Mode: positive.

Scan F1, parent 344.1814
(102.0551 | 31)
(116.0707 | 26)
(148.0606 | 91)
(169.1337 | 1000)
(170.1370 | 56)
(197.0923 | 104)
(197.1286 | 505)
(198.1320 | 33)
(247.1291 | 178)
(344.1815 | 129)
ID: [M+H]+ of C15H25N3O6; a weak lead is Pro-Val-Glu, CC(C)C(NC(=O)C1CCCN1)C(=O)NC(CCC(=O)O)C(=O)O or something close to it. Retention 0.6 min.
Fragment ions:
344.1815 = C15H26N3O6+ (precursor)
247.1291 = C10H19N2O5+ loss of C5H7NO
197.1286 = C10H17N2O2+
197.0923 = C9H13N2O3+
169.1337 = C9H17N2O+
148.0606 = C5H10NO4+

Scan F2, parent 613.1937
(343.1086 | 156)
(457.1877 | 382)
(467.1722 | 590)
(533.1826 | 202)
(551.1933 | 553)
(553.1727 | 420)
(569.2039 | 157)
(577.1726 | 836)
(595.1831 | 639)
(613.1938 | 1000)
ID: Tentative formulas, best first: C29H30FN4O10+ 0.50; C27H32F3N4O7S+ 0.50. Neutral losses: H2O to 595.1831, 2 H2O to 577.1726, CO2 to 569.2039, C2H4O2 to 553.1727. Retention 0.6 min.

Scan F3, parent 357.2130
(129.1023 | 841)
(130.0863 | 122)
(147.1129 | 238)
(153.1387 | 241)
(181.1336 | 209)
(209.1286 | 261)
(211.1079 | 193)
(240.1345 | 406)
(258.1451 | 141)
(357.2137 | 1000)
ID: C16H29N4O5+; most likely C16H28N4O5 as [M+H]+. No structure assigned. Retention 0.6 min.
Fragment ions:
357.2137 = C16H29N4O5+ (precursor)
258.1451 = C11H20N3O4+ loss of C5H9NO
240.1345 = C11H18N3O3+
211.1079 = C10H15N2O3+
209.1286 = C11H17N2O2+
181.1336 = C10H17N2O+
153.1387 = C9H17N2+
147.1129 = C6H15N2O2+
130.0863 = C6H12NO2+
129.1023 = C6H13N2O+

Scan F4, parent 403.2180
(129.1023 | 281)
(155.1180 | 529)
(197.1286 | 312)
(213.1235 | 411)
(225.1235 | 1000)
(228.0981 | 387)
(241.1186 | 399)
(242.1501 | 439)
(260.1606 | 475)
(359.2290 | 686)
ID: C17H31N4O7+; most likely C17H30N4O7 as [M+H]+. No structure assigned. A better scan would help confirm this. Retention 0.6 min.
Fragment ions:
359.2290 = C16H31N4O5+ loss of CO2
260.1606 = C11H22N3O4+
242.1501 = C11H20N3O3+
241.1186 = C11H17N2O4+
228.0981 = C9H14N3O4+
225.1235 = C11H17N2O3+
213.1235 = C10H17N2O3+
197.1286 = C10H17N2O2+
155.1180 = C8H15N2O+
129.1023 = C6H13N2O+

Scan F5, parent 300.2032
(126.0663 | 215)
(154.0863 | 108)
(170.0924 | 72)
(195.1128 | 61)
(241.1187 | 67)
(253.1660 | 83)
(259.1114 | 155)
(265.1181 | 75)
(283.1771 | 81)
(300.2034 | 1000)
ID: Neutral losses: NH3 to 283.1771. Fragments with one fitting formula: 170.0924 C7H12N3O2+, 126.0663 C5H8N3O+. Retention 0.6 min.

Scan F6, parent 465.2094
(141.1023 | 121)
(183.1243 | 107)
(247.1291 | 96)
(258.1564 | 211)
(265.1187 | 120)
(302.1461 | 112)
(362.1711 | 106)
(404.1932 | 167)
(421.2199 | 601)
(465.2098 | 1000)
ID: C20H29N6O7+; most likely C20H28N6O7 as [M+H]+. No structure assigned. Retention 0.7 min.
Fragment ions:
465.2098 = C20H29N6O7+ (precursor)
421.2199 = C19H29N6O5+ loss of CO2
404.1932 = C19H26N5O5+ loss of CH3NO2
362.1711 = C18H24N3O5+
302.1461 = C11H20N5O5+
265.1187 = C13H17N2O4+
258.1564 = C10H20N5O3+
247.1291 = C10H19N2O5+
183.1243 = C8H15N4O+
141.1023 = C7H13N2O+

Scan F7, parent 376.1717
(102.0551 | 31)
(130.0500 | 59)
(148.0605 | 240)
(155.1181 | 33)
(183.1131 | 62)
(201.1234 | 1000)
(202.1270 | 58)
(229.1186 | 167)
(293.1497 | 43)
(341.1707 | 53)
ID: [M+H]+ of C15H25N3O8; a weak lead is Asp-Leu-Glu, CC(C)CC(NC(=O)C(N)CC(=O)O)C(=O)NC(CCC(=O)O)C(=O)O or something close to it. Retention 0.7 min.
Fragment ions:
229.1186 = C10H17N2O4+
201.1234 = C9H17N2O3+
183.1131 = C9H15N2O2+
148.0605 = C5H10NO4+
130.0500 = C5H8NO3+
Structure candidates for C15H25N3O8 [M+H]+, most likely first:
Asp-Ile-Glu, CCC(C)C(NC(=O)C(N)CC(=O)O)C(=O)NC(CCC(=O)O)C(=O)O, p=0.11
Asp-Leu-Glu, CC(C)CC(NC(=O)C(N)CC(=O)O)C(=O)NC(CCC(=O)O)C(=O)O, p=0.09
CC(C)CC(NC(=O)CC(N)C(=O)O)C(=O)NC(CCC(=O)O)C(=O)O (in silico), p=0.04
other, p=0.76

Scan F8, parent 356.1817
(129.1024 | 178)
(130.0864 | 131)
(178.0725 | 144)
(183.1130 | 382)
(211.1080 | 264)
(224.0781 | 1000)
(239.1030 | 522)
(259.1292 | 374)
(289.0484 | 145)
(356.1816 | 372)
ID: C16H26N3O6+; most likely C16H25N3O6 as [M+H]+. No structure assigned. Retention 0.7 min.
Fragment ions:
356.1816 = C16H26N3O6+ (precursor)
259.1292 = C11H19N2O5+ loss of C5H7NO
239.1030 = C11H15N2O4+
211.1080 = C10H15N2O3+
183.1130 = C9H15N2O2+
130.0864 = C6H12NO2+
129.1024 = C6H13N2O+

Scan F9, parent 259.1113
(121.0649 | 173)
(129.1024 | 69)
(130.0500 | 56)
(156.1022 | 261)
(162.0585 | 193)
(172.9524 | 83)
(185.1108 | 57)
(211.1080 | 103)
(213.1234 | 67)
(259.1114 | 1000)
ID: Best ion formula, uncertain: C11H19N2O3S+. The call may need more than this one scan. Retention 0.7 min.
Fragment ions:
259.1114 = C11H19N2O3S+ (precursor)
213.1234 = C10H17N2O3+ loss of CH2S
211.1080 = C10H15N2O3+ loss of CH4S
185.1108 = C9H17N2S+ loss of C2H2O3
162.0585 = C6H12NO2S+ loss of C5H7NO
156.1022 = C8H14NO2+
130.0500 = C5H8NO3+
129.1024 = C6H13N2O+
121.0649 = C8H9O+
Structure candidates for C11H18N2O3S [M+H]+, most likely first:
COC(=O)CCCCC1SCC2NC(=O)NC21, p=0.39
other, p=0.61

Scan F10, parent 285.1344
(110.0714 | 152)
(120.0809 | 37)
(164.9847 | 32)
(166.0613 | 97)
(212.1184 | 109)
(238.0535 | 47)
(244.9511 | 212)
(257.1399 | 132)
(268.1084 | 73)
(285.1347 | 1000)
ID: The ion is C15H17N4O2+. Retention 0.8 min.
Fragment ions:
285.1347 = C15H17N4O2+ (precursor)
268.1084 = C15H14N3O2+ loss of NH3
257.1399 = C14H17N4O+ loss of CO
212.1184 = C13H14N3+ loss of C2H3NO2
166.0613 = C7H8N3O2+
120.0809 = C8H10N+
110.0714 = C5H8N3+

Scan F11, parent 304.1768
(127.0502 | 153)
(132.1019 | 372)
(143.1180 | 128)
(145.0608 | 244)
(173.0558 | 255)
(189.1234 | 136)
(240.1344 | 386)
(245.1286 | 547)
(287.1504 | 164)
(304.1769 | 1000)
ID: [M+H]+ of C15H21N5O2; a weak lead is N=C(N)NCCCC1NC(=O)C(Cc2ccccc2)NC1=O or something close to it. Retention 1.0 min.
Fragment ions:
304.1769 = C15H22N5O2+ (precursor)
287.1504 = C15H19N4O2+ loss of NH3
245.1286 = C14H17N2O2+ loss of CH5N3
143.1180 = C7H15N2O+
132.1019 = C6H14NO2+
127.0502 = C5H7N2O2+
Structure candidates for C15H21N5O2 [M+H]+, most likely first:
N=C(N)NCCCC1NC(=O)C(Cc2ccccc2)NC1=O, p=0.60
other, p=0.40

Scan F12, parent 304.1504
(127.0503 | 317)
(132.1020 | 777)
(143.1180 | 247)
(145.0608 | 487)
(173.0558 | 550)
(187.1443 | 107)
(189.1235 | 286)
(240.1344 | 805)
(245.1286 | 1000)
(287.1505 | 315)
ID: C12H22N3O6+; most likely C12H21N3O6 as [M+H]+. No structure assigned. Retention 1.0 min.
Fragment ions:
240.1344 = C11H18N3O3+ loss of CH2O2 + H2O
189.1235 = C8H17N2O3+
187.1443 = C9H19N2O2+
173.0558 = C6H9N2O4+
145.0608 = C5H9N2O3+
143.1180 = C7H15N2O+
132.1020 = C6H14NO2+
127.0503 = C5H7N2O2+

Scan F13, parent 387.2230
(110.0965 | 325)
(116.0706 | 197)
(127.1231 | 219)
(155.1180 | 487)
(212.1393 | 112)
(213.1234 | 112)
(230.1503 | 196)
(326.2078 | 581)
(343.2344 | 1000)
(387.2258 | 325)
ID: C17H31N4O6+; most likely C17H30N4O6 as [M+H]+. No structure assigned. A better scan would help confirm this. Retention 1.0 min.
Fragment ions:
387.2258 = C17H31N4O6+ (precursor)
343.2344 = C16H31N4O4+ loss of CO2
326.2078 = C16H28N3O4+ loss of CH3NO2
230.1503 = C10H20N3O3+
213.1234 = C10H17N2O3+
212.1393 = C10H18N3O2+
155.1180 = C8H15N2O+
127.1231 = C7H15N2+
116.0706 = C5H10NO2+
110.0965 = C7H12N+

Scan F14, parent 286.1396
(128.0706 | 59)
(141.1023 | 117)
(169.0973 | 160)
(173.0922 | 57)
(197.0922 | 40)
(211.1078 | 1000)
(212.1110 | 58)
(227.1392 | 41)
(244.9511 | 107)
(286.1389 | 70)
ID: C12H20N3O5+; most likely C12H19N3O5 as [M+H]+. No structure assigned. Retention 1.0 min.
Fragment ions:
286.1389 = C12H20N3O5+ (precursor)
227.1392 = C11H19N2O3+ loss of CHNO2
211.1078 = C10H15N2O3+ loss of C2H5NO2
173.0922 = C7H13N2O3+
169.0973 = C8H13N2O2+
141.1023 = C7H13N2O+
128.0706 = C6H10NO2+

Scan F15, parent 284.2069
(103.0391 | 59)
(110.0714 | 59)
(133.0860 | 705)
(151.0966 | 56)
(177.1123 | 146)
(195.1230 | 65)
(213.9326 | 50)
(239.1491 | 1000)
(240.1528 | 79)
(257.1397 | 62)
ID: Best ion formula, uncertain: C12H30NO6+. Retention 1.0 min.
Fragment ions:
239.1491 = C10H23O6+ loss of C2H7N
195.1230 = C8H19O5+ loss of C4H11NO
151.0966 = C6H15O4+
133.0860 = C6H13O3+
103.0391 = C4H7O3+

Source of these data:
Source: Flavobacterium sp. GV030
Instrument: Q Exactive
Sample: strain: Flavobacterium sp. GV030; method: C18 reverse phase, positive mode, Q Exactive; material: culture supernatant; medium: R2A; extract: methanol-water (1:1)
Study: Populus trees 153 microbial isolates
Tags: Populus tree, Plant-microbiome
